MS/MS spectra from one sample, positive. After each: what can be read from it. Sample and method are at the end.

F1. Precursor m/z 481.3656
95.086[0.12] "C7H11+"
135.115[0.11]
161.133[0.14] "C12H17+"
163.146[0.16]
165.093[0.27]
175.149[0.13]
189.165[0.09] "C14H21+"
201.163[0.18] "C15H21+"
203.180[0.17] "C15H23+"
219.175[0.14] "C15H23O+"
247.210[0.16]
423.364[0.23] "C30H47O+"
441.376[0.12]
481.364[1.00] "precursor"
Ion C30H50NaO3+, likely [M+Na]+ of C30H50O3; structure open. A better scan would help confirm this. Confidence 0.78. Observed at 7.4 min.

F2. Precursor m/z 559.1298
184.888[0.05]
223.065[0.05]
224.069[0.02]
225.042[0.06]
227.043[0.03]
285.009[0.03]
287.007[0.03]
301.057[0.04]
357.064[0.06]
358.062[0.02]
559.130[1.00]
Reads as siloxane background ion. A better scan would help confirm this. Confidence 0.93. Observed at 8.5 min.

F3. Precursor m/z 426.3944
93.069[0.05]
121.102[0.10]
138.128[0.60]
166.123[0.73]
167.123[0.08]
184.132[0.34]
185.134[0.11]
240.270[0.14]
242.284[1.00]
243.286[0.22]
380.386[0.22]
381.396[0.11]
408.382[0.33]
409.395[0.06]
Candidate ion formulas, none certain: C26H52NO3+ (score 0.93, explains 42%). If right, neutral C26H51NO3, [M+H]+. Under C26H52NO3+: main product ions: 242.284 C16H36N+, 166.123 C10H16NO+, 138.128 C9H16N+, 121.102 C9H13+, 93.069 C7H9+. Observed at 8.7 min.

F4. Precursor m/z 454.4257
93.071[0.07] "C7H9+"
121.101[0.19] "C9H13+"
138.128[0.81] "C9H16N+"
166.122[0.99] "C10H16NO+"
167.127[0.12]
184.132[0.49]
185.135[0.08]
268.299[0.16]
270.316[1.00] "C18H40N+"
271.319[0.20]
408.419[0.28] "C27H54NO+"
409.422[0.12]
436.413[0.28]
437.415[0.09]
Tentatively 10-(octadecylamino)-10-oxodecanoic acid, CCCCCCCCCCCCCCCCCCNC(=O)CCCCCCCCC(=O)O or a related isomer (C28H55NO3, [M+H]+). Class: Fatty Acyls. Confidence 0.69. Observed at 9.2 min.
Structure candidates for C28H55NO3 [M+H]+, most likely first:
10-(octadecylamino)-10-oxodecanoic acid, CCCCCCCCCCCCCCCCCCNC(=O)CCCCCCCCC(=O)O (69%)
other (31%)

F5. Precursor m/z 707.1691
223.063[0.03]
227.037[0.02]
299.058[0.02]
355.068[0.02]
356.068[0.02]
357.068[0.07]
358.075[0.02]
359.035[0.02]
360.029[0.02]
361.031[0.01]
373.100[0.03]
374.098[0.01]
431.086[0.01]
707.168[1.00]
Reads as siloxane background ion. A better scan would help confirm this. Confidence 0.93. Observed at 9.5 min.

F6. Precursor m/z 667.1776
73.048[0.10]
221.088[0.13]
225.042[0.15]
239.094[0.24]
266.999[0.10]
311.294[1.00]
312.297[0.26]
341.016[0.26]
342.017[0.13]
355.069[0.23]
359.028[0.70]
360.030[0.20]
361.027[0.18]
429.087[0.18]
Reads as siloxane background ion. Confidence 0.95. Observed at 9.6 min.

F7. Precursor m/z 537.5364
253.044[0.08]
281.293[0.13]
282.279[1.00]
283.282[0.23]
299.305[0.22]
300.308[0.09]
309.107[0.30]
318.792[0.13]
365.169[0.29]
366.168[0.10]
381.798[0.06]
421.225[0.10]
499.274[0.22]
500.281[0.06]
Likely N-[2-(hexadecanoylamino)ethyl]hexadecanamide, CCCCCCCCCCCCCCCC(=O)NCCNC(=O)CCCCCCCCCCCCCCC or a close isomer (C34H68N2O2, [M+H]+). Observed at 9.8 min.

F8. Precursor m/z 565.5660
281.294[0.19]
282.279[1.00] "C18H36NO+"
283.283[0.14]
284.820[0.03]
299.305[0.20]
300.308[0.03]
309.325[0.28] "C20H41N2+"
310.310[0.85] "C20H40NO+"
311.314[0.15]
312.320[0.03]
327.338[0.27] "C20H43N2O+"
328.339[0.11]
563.377[0.04]
565.564[0.09] "precursor"
Likely N-[2-(hexadecanoylamino)ethyl]octadecanamide, CCCCCCCCCCCCCCCCCC(=O)NCCNC(=O)CCCCCCCCCCCCCCC or a close isomer (C36H72N2O2, [M+H]+). Class: Fatty Acyls. Confidence 0.73. Observed at 9.9 min.
Structure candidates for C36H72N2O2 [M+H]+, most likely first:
N-[2-(hexadecanoylamino)ethyl]octadecanamide, CCCCCCCCCCCCCCCCCC(=O)NCCNC(=O)CCCCCCCCCCCCCCC (73%)
other (27%)

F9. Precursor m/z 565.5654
109.100[0.02]
281.293[0.12]
282.280[0.93] "C18H36NO+"
283.283[0.18]
284.287[0.07]
299.306[0.26] "C18H39N2O+"
300.306[0.10]
309.327[0.18] "C20H41N2+"
310.310[1.00] "C20H40NO+"
311.313[0.27]
312.316[0.03]
327.338[0.25] "C20H43N2O+"
328.341[0.07]
565.572[0.06] "precursor"
Likely N-[2-(hexadecanoylamino)ethyl]octadecanamide, CCCCCCCCCCCCCCCCCC(=O)NCCNC(=O)CCCCCCCCCCCCCCC or a close isomer (C36H72N2O2, [M+H]+). Class: Fatty Acyls. Confidence 0.73. Observed at 9.9 min.
Structure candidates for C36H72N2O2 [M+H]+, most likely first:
N-[2-(hexadecanoylamino)ethyl]octadecanamide, CCCCCCCCCCCCCCCCCC(=O)NCCNC(=O)CCCCCCCCCCCCCCC (73%)
other (27%)

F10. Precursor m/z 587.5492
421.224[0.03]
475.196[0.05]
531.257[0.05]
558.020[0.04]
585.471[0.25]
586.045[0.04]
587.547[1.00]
Ion formula C36H72N2NaO2+; adduct and structure open. This ion alone may not settle the call. Observed at 9.9 min.

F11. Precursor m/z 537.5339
223.059[0.05]
281.294[0.27]
282.279[1.00] "C18H36NO+"
283.282[0.26]
284.292[0.05]
299.303[0.13]
309.107[0.07]
318.794[0.05]
363.788[0.09]
365.166[0.13]
381.800[0.10]
408.784[0.08]
499.273[0.06]
537.536[0.05] "precursor"
Tentatively N-[2-(hexadecanoylamino)ethyl]hexadecanamide, CCCCCCCCCCCCCCCC(=O)NCCNC(=O)CCCCCCCCCCCCCCC or a related isomer (C34H68N2O2, [M+H]+). Class: Fatty Acyls. Confidence 0.63. Observed at 9.9 min.
Structure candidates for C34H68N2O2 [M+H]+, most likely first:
N-[2-(hexadecanoylamino)ethyl]hexadecanamide, CCCCCCCCCCCCCCCC(=O)NCCNC(=O)CCCCCCCCCCCCCCC (63%)
other (37%)

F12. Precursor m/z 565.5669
281.296[0.17] "C18H37N2+"
282.280[1.00] "C18H36NO+"
283.282[0.16]
284.285[0.02]
299.305[0.22] "C18H39N2O+"
300.311[0.06]
309.327[0.17] "C20H41N2+"
310.311[0.97] "C20H40NO+"
311.314[0.21]
312.318[0.03]
327.337[0.19] "C20H43N2O+"
328.339[0.04]
565.567[0.07] "precursor"
Likely N-[2-(hexadecanoylamino)ethyl]octadecanamide, CCCCCCCCCCCCCCCCCC(=O)NCCNC(=O)CCCCCCCCCCCCCCC or a close isomer (C36H72N2O2, [M+H]+). Class: Fatty Acyls. Confidence 0.73. Observed at 10.0 min.
Structure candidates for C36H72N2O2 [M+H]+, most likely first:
N-[2-(hexadecanoylamino)ethyl]octadecanamide, CCCCCCCCCCCCCCCCCC(=O)NCCNC(=O)CCCCCCCCCCCCCCC (73%)
other (27%)

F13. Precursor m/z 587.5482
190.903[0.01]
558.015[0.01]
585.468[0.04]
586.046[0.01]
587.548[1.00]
Ion formula C36H72N2NaO2+; adduct and structure open. This ion alone may not settle the call. Observed at 10.0 min.

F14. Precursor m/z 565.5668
281.295[0.18] "C18H37N2+"
282.279[1.00] "C18H36NO+"
283.283[0.21]
284.286[0.02]
299.306[0.23] "C18H39N2O+"
300.309[0.05]
309.326[0.14] "C20H41N2+"
310.311[0.98] "C20H40NO+"
311.314[0.23]
312.316[0.02]
327.336[0.22] "C20H43N2O+"
328.340[0.05]
565.564[0.07] "precursor"
Likely N-[2-(hexadecanoylamino)ethyl]octadecanamide, CCCCCCCCCCCCCCCCCC(=O)NCCNC(=O)CCCCCCCCCCCCCCC or a close isomer (C36H72N2O2, [M+H]+). Class: Fatty Acyls. Confidence 0.73. Observed at 10.0 min.
Structure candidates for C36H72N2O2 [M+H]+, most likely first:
N-[2-(hexadecanoylamino)ethyl]octadecanamide, CCCCCCCCCCCCCCCCCC(=O)NCCNC(=O)CCCCCCCCCCCCCCC (73%)
other (27%)

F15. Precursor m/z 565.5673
281.295[0.17] "C18H37N2+"
282.280[1.00] "C18H36NO+"
283.283[0.19]
284.285[0.02]
299.306[0.23] "C18H39N2O+"
300.308[0.05]
309.327[0.18] "C20H41N2+"
310.311[0.98] "C20H40NO+"
311.315[0.23]
312.317[0.02]
327.338[0.23] "C20H43N2O+"
328.340[0.05]
565.567[0.08] "precursor"
Likely N-[2-(hexadecanoylamino)ethyl]octadecanamide, CCCCCCCCCCCCCCCCCC(=O)NCCNC(=O)CCCCCCCCCCCCCCC or a close isomer (C36H72N2O2, [M+H]+). Class: Fatty Acyls. Confidence 0.73. Observed at 10.1 min.
Structure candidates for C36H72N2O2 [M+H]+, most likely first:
N-[2-(hexadecanoylamino)ethyl]octadecanamide, CCCCCCCCCCCCCCCCCC(=O)NCCNC(=O)CCCCCCCCCCCCCCC (73%)
other (27%)

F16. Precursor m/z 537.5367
254.251[0.05]
281.294[0.22]
282.280[1.00] "C18H36NO+"
283.282[0.18]
299.304[0.26]
300.300[0.05]
309.110[0.06]
318.795[0.10]
336.805[0.07]
363.789[0.13]
381.803[0.06]
426.788[0.07]
453.783[0.09]
471.787[0.04]
Tentatively N-[2-(hexadecanoylamino)ethyl]hexadecanamide, CCCCCCCCCCCCCCCC(=O)NCCNC(=O)CCCCCCCCCCCCCCC or a related isomer (C34H68N2O2, [M+H]+). Class: Fatty Acyls. Confidence 0.69. Observed at 10.5 min.
Structure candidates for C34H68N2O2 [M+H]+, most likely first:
N-[2-(hexadecanoylamino)ethyl]hexadecanamide, CCCCCCCCCCCCCCCC(=O)NCCNC(=O)CCCCCCCCCCCCCCC (69%)
other (31%)

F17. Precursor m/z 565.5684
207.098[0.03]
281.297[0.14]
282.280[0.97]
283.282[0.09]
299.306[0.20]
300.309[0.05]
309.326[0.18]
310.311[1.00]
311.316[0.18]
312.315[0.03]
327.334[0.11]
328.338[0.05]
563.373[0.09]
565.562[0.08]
Likely N-[2-(hexadecanoylamino)ethyl]octadecanamide, CCCCCCCCCCCCCCCCCC(=O)NCCNC(=O)CCCCCCCCCCCCCCC or a close isomer (C36H72N2O2, [M+H]+). Observed at 10.6 min.

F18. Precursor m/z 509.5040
225.236[0.04]
226.217[0.15] "C14H28NO+"
253.264[0.12] "C16H33N2+"
254.248[1.00] "C16H32NO+"
255.250[0.16]
271.276[0.16]
281.297[0.22]
282.279[0.97] "C18H36NO+"
283.283[0.20]
299.307[0.15]
300.307[0.06]
310.308[0.13]
311.313[0.05]
509.502[0.04] "precursor"
Tentatively N-[2-(tetradecanoylamino)ethyl]hexadecanamide, CCCCCCCCCCCCCCCC(=O)NCCNC(=O)CCCCCCCCCCCCC or a related isomer (C32H64N2O2, [M+H]+). Class: Fatty Acyls. Confidence 0.50. Observed at 10.7 min.
Structure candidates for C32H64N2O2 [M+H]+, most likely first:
N-[2-(tetradecanoylamino)ethyl]hexadecanamide, CCCCCCCCCCCCCCCC(=O)NCCNC(=O)CCCCCCCCCCCCC (50%)
other (50%)

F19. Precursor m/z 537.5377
117.960[0.05]
281.294[0.13]
282.279[1.00] "C18H36NO+"
283.283[0.16]
299.308[0.15]
318.790[0.07]
319.801[0.05]
336.802[0.10]
354.809[0.06]
363.785[0.12]
381.798[0.14]
408.788[0.07]
426.796[0.06]
453.788[0.06]
Tentatively N-[2-(hexadecanoylamino)ethyl]hexadecanamide, CCCCCCCCCCCCCCCC(=O)NCCNC(=O)CCCCCCCCCCCCCCC or a related isomer (C34H68N2O2, [M+H]+). Class: Fatty Acyls. Confidence 0.65. Observed at 11.0 min.
Structure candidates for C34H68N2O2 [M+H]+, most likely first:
N-[2-(hexadecanoylamino)ethyl]hexadecanamide, CCCCCCCCCCCCCCCC(=O)NCCNC(=O)CCCCCCCCCCCCCCC (65%)
other (35%)

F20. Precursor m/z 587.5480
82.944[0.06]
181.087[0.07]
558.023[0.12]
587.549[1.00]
Reads as inorganic or metal-containing ion. A better scan would help confirm this. Confidence 0.76. Observed at 11.2 min.

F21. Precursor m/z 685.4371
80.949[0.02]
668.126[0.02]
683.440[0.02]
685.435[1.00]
Ion formula C42H63NaO4P+; adduct and structure open. This ion alone may not settle the call. Observed at 11.3 min.

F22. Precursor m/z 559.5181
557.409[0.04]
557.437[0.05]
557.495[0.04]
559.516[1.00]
Reads as inorganic or metal-containing ion. A better scan would help confirm this. Confidence 0.78. Observed at 11.4 min.

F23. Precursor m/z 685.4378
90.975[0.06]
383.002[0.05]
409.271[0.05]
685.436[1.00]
Tentative composition C42H63NaO4P+. This ion alone may not settle the call. Observed at 11.4 min.

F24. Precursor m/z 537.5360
254.249[0.01]
281.295[0.20] "C18H37N2+"
282.279[1.00] "C18H36NO+"
283.283[0.20]
284.284[0.01]
299.306[0.25] "C18H39N2O+"
300.309[0.04]
537.534[0.03] "precursor"
Tentatively N-[2-(hexadecanoylamino)ethyl]hexadecanamide, CCCCCCCCCCCCCCCC(=O)NCCNC(=O)CCCCCCCCCCCCCCC or a related isomer (C34H68N2O2, [M+H]+). Class: Fatty Acyls. Confidence 0.68. Observed at 11.5 min.
Structure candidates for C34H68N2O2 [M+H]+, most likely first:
N-[2-(hexadecanoylamino)ethyl]hexadecanamide, CCCCCCCCCCCCCCCC(=O)NCCNC(=O)CCCCCCCCCCCCCCC (68%)
other (32%)

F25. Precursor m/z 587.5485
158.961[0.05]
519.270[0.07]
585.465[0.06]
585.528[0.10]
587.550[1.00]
Reads as inorganic or metal-containing ion. A better scan would help confirm this. Confidence 0.78. Observed at 11.7 min.

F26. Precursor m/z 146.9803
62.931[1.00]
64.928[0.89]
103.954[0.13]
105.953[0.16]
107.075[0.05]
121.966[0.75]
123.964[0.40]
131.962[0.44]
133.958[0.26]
Reads as inorganic or metal-containing ion. Confidence 0.80. Observed at 11.7 min.

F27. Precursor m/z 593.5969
177.015[0.05]
309.325[0.25]
310.310[1.00] "C20H40NO+"
311.315[0.21]
327.338[0.37] "C20H43N2O+"
328.341[0.08]
356.144[0.07]
590.420[0.07]
591.415[0.06]
Tentative composition C38H77N2O2+. This spectrum alone may not be enough to confirm it. Confidence 0.55. Observed at 12.0 min.
Structure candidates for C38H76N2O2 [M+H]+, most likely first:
CCCCCCCCCCCCCCCCCC(=O)NCCNC(=O)CCCCCCCCCCCCCCCCC (32%)
other (68%)

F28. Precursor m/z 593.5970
82.945[0.03]
90.976[0.03]
226.949[0.02]
309.327[0.15] "C20H41N2+"
310.311[1.00] "C20H40NO+"
311.316[0.22]
312.314[0.03]
327.337[0.35] "C20H43N2O+"
328.342[0.07]
371.162[0.02]
590.436[0.02]
593.596[0.05] "precursor"
Likely CCCCCCCCCCCCCCCCCC(=O)NCCNC(=O)CCCCCCCCCCCCCCCCC or a close isomer (C38H76N2O2, [M+H]+). Class: Fatty Acyls. Confidence 0.75. Observed at 12.0 min.
Structure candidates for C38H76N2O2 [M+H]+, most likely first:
CCCCCCCCCCCCCCCCCC(=O)NCCNC(=O)CCCCCCCCCCCCCCCCC (75%)
other (25%)

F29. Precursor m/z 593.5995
80.949[0.01]
90.977[0.01]
158.964[0.02]
226.951[0.02]
282.274[0.03]
309.325[0.18] "C20H41N2+"
310.311[1.00] "C20H40NO+"
311.314[0.21]
312.317[0.03]
327.336[0.30]
328.341[0.09]
338.348[0.02]
591.405[0.01]
593.593[0.06] "precursor"
Likely CCCCCCCCCCCCCCCCCC(=O)NCCNC(=O)CCCCCCCCCCCCCCCCC or a close isomer (C38H76N2O2, [M+H]+). Class: Fatty Acyls. Confidence 0.75. Observed at 12.1 min.
Structure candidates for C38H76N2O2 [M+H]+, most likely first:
CCCCCCCCCCCCCCCCCC(=O)NCCNC(=O)CCCCCCCCCCCCCCCCC (75%)
other (25%)

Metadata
Organism or sample type: Acinonyx jubatus
MS platform: maXis
Treatment: Special Beef diet
Material: feces
Health: healthy
Title: SEED - Cheetah diet / liver necrosis study
Keywords: cheetah, liver, diet, food, fecal
Accession: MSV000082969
